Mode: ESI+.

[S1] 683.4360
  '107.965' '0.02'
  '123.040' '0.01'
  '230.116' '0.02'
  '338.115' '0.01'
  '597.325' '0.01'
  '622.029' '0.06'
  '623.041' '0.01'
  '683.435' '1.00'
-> Ion formula probably C35H64NaO11+. Another ion of the same compound would help confirm this. RT 320 s.

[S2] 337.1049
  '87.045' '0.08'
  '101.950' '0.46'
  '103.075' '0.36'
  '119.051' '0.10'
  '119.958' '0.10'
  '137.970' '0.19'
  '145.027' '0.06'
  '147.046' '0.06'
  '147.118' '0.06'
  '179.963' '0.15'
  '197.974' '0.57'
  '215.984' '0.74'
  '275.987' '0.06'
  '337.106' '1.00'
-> Composition C18H18NaO5+; not identified further. Another ion of the same compound would help confirm this. Some main peaks are unassigned, so the spectrum may be mixed. RT 281 s.

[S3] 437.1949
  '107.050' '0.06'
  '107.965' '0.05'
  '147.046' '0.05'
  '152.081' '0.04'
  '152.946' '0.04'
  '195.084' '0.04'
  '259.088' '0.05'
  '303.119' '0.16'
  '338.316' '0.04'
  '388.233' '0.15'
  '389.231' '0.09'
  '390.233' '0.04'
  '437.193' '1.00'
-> Ion formula probably C24H30NaO6+. A better scan would help confirm this. RT 289 s.

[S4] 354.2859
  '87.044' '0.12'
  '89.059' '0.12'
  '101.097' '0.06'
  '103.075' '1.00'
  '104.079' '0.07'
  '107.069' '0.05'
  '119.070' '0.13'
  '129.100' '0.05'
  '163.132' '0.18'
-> Peaks explained: 163.132 C8H19O3+, 103.075 C5H11O2+. Ion formula probably C17H40NO6+. Class: Organooxygen compounds. RT 281 s.
Possible structures for C17H36O6 [M+NH4]+ (probability): CCCCOCCOCCOCOCCOCCOCCCC: 0.50; something else: 0.50

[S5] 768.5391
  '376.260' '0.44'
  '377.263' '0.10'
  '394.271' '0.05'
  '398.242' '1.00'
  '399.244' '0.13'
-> [2M+NH4]+ of C21H33N3O3; best candidate, uncertain: CC(C)(C)C(=O)Nc1cc(NC(=O)C(C)(C)C)cc(NC(=O)C(C)(C)C)c1. Class: Benzene and substituted derivatives. Another ion of the same compound would help confirm this. RT 265 s.

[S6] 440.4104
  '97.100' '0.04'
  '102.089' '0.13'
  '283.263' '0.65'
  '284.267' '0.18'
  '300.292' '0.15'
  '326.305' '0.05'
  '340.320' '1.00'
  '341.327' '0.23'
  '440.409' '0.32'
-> Likely formula C27H53NO3 ([M+H]+, ion C27H54NO3+). A better scan would help confirm this. RT 338 s.
Possible structures for C27H53NO3 [M+H]+ (probability): CCCCCCCCCCCCCCCC(=O)OCCN1C(C)(C)CC(O)CC1(C)C (in silico): 0.18; something else: 0.82

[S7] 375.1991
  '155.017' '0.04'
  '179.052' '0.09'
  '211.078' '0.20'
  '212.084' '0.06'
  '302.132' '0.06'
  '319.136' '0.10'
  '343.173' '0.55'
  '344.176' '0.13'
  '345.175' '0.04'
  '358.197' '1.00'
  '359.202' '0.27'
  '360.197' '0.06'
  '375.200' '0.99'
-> Precursor loses CH4O to 343.173, C4H8 to 319.136. Fragment formulas: 343.173 C21H27O2S+, 211.078 C11H15O2S+. Ion formula probably C22H31O3S+. RT 273 s.
Possible structures for C22H30O3S [M+H]+ (probability): Cc1cc(S(=O)c2cc(C)c(O)c(C(C)(C)C)c2)cc(C(C)(C)C)c1O: 0.24; Cc1cc(O)c(C(C)(C)C)cc1S(=O)c1cc(C(C)(C)C)c(O)cc1C: 0.23; Cc1cc(O)cc(C(C)(C)C)c1S(=O)c1c(C)cc(O)cc1C(C)(C)C: 0.04; something else: 0.49

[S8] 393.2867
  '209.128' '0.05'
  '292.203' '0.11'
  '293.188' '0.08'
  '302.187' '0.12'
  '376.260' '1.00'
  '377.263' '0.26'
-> Precursor loses NH3 to 376.260. [M+NH4]+ of C21H33N3O3; best candidate, uncertain: CC(C)(C)C(=O)Nc1cc(NC(=O)C(C)(C)C)cc(NC(=O)C(C)(C)C)c1. Class: Benzene and substituted derivatives. RT 264 s.
Possible structures for C21H33N3O3 [M+NH4]+ (probability): CC(C)(C)C(=O)Nc1cc(NC(=O)C(C)(C)C)cc(NC(=O)C(C)(C)C)c1: 0.67; N-[3,5-bis(2-methylbutanoylamino)phenyl]-2-methylbutanamide, CCC(C)C(=O)Nc1cc(NC(=O)C(C)CC)cc(NC(=O)C(C)CC)c1: 0.05; something else: 0.28

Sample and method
Acquired on: impact HD
This injection: medium: diluted BHI; time: 48 h; extract: methanol-water (1:1); run type: medium control; setting: anaerobic; treatment: reference chemical compound mix; material: culture medium
Data set: Human Gut Bacteria Pilot Biotransformation 48h
